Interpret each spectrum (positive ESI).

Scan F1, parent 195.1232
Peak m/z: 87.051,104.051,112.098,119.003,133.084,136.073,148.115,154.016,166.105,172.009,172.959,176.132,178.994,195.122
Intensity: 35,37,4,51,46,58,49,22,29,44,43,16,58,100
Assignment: Ion formula probably C8H19O5+. May be an in-source fragment. Some main peaks are unassigned, so the spectrum may be mixed. Retention 3.0 min.

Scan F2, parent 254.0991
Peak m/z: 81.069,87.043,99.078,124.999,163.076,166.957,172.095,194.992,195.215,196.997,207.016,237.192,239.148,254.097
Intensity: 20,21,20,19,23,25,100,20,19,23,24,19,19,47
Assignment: Ion formula probably C10H17NNaO5+. A better scan would help confirm this. Retention 2.8 min.

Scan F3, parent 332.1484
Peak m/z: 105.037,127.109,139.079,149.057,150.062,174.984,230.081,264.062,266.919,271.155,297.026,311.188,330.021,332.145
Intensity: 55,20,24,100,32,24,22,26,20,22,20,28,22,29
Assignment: Ion formula probably C18H22NO5+. A better scan would help confirm this. Some main peaks are unassigned, so the spectrum may be mixed. Retention 2.9 min.

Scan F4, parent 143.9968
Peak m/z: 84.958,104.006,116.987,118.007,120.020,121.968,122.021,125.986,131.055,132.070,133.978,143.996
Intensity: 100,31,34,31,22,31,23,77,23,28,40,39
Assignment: Likely inorganic or metal-containing ion. Retention 3.1 min.

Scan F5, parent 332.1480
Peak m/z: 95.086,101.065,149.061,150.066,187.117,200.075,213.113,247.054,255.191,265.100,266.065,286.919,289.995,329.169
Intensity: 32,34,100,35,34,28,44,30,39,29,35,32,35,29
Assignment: Ion formula probably C18H22NO5+. A better scan would help confirm this. Some main peaks are unassigned, so the spectrum may be mixed. Retention 3.0 min.

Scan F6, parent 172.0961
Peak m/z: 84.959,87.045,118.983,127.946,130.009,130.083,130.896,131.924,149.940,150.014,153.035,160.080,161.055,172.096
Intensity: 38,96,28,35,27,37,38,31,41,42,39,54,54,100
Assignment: Ion formula probably C8H14NO3+. A better scan would help confirm this. Some main peaks are unassigned, so the spectrum may be mixed. Retention 2.8 min.

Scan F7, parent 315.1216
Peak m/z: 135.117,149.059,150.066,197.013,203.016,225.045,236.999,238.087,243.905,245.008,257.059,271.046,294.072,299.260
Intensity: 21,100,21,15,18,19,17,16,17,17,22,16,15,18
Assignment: Ion formula probably C18H19O5+. A better scan would help confirm this. Some main peaks are unassigned, so the spectrum may be mixed. Retention 2.9 min.

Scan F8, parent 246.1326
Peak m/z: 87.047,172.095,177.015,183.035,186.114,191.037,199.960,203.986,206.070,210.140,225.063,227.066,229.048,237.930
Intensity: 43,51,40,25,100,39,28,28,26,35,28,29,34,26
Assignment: Ion formula probably C11H20NO5+. A better scan would help confirm this. Some main peaks are unassigned, so the spectrum may be mixed. Retention 2.9 min.

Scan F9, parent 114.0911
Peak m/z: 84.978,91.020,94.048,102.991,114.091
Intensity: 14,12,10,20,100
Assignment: Ion formula probably C6H12NO+. A better scan would help confirm this. Retention 3.3 min.

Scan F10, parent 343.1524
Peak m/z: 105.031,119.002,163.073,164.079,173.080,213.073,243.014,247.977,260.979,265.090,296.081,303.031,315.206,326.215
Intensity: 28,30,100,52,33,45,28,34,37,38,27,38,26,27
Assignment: Ion formula probably C18H24NaO5+. Some main peaks are unassigned, so the spectrum may be mixed. Retention 3.0 min.

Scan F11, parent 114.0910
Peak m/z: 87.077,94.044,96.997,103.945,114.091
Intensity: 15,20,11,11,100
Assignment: Ion formula C6H12NO+; adduct and structure open. A better scan would help confirm this. Retention 3.0 min.

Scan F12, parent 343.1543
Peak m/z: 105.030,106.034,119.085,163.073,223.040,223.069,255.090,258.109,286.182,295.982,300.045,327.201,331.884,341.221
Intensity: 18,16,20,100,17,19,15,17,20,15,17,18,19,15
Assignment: Ion formula probably C20H23O5+. Some main peaks are unassigned, so the spectrum may be mixed. Retention 2.4 min.

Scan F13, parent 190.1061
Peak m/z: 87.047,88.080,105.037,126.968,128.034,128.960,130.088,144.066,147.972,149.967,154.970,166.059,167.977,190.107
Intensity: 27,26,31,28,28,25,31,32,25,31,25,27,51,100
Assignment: By mass alone: 144.066 C6H10NO3+. Retention 2.8 min.

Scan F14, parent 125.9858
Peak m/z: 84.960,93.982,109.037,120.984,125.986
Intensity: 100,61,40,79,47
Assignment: Reads as calcium adduct ion (CaC3H4NO2+). A better scan would help confirm this. Retention 2.8 min.

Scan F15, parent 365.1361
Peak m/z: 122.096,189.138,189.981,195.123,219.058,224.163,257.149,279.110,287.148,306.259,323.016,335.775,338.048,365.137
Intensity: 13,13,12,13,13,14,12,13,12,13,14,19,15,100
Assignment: Ion formula probably C20H22NaO5+. This ion alone may not settle the call. Some main peaks are unassigned, so the spectrum may be mixed. Retention 3.2 min.

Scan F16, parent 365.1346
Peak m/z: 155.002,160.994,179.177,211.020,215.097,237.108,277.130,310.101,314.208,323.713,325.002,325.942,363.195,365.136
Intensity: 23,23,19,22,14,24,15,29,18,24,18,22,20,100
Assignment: Ion formula probably C20H22NaO5+. This ion alone may not settle the call. Some main peaks are unassigned, so the spectrum may be mixed. Retention 3.2 min.

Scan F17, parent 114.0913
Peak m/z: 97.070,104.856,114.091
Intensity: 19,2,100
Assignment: Ion formula C6H12NO+; adduct and structure open. A better scan would help confirm this. Retention 2.8 min.

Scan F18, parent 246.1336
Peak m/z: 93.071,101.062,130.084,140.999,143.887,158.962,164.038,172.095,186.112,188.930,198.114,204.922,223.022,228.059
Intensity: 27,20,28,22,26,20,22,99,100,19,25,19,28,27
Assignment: Ion formula probably C11H20NO5+. Retention 2.9 min.

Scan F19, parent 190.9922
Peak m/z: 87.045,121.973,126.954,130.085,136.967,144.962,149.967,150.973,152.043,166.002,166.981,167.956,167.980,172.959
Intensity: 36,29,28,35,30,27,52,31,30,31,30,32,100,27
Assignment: Unknown. Retention 2.5 min.

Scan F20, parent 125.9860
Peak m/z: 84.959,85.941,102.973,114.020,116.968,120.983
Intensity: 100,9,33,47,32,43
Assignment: Reads as calcium adduct ion (CaC3H4NO2+). Retention 2.8 min.

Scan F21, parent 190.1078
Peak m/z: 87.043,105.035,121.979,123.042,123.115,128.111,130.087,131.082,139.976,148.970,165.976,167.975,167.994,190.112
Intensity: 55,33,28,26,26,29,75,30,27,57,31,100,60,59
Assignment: Losses from the precursor: C2H4O2 to 130.087. By mass alone: 87.043 C4H7O2+. Retention 2.7 min.

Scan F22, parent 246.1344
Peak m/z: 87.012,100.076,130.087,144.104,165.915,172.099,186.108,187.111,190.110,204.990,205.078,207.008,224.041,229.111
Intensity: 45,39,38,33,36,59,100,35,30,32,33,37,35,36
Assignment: Ion formula probably C11H20NO5+. A better scan would help confirm this. Some main peaks are unassigned, so the spectrum may be mixed. Retention 2.9 min.

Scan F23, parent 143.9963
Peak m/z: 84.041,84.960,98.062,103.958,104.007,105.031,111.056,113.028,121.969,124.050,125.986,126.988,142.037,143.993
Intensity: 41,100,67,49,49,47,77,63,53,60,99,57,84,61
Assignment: Losses from the precursor: H2O to 125.986. Retention 3.1 min.

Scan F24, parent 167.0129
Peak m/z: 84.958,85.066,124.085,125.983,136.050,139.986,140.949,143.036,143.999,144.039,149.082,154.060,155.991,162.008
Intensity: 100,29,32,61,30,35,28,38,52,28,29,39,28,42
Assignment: Unknown. Retention 2.4 min.

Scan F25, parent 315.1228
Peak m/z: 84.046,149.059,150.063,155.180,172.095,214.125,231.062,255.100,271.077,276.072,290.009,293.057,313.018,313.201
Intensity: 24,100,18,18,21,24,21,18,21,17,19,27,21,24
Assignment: Ion formula probably C18H19O5+. Some main peaks are unassigned, so the spectrum may be mixed. Retention 2.9 min.

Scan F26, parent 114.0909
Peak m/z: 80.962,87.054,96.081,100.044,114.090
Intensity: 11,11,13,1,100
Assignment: Likely formula C6H11NO ([M+H]+, ion C6H12NO+). Retention 3.1 min.

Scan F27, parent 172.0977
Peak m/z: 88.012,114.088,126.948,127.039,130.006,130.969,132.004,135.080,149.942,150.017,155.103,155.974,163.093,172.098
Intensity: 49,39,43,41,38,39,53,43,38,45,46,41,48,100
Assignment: Ion formula probably C8H14NO3+. A better scan would help confirm this. Some main peaks are unassigned, so the spectrum may be mixed. Retention 2.6 min.

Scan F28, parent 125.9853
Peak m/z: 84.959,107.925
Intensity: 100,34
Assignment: Likely inorganic or metal-containing ion. A better scan would help confirm this. Retention 2.5 min.

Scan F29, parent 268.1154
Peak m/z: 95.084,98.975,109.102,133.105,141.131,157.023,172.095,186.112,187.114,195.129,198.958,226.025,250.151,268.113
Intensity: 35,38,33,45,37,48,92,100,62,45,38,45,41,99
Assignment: By mass alone: 109.102 C8H13+. Retention 2.8 min.

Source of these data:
Source: Homo sapiens
MS platform: maXis (Bruker Daltonics maXis series)
Preparation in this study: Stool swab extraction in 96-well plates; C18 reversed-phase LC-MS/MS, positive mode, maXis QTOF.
Material: human stool
Dataset: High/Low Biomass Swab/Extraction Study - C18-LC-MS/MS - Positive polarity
Keywords: HighBiomass, LowBiomass
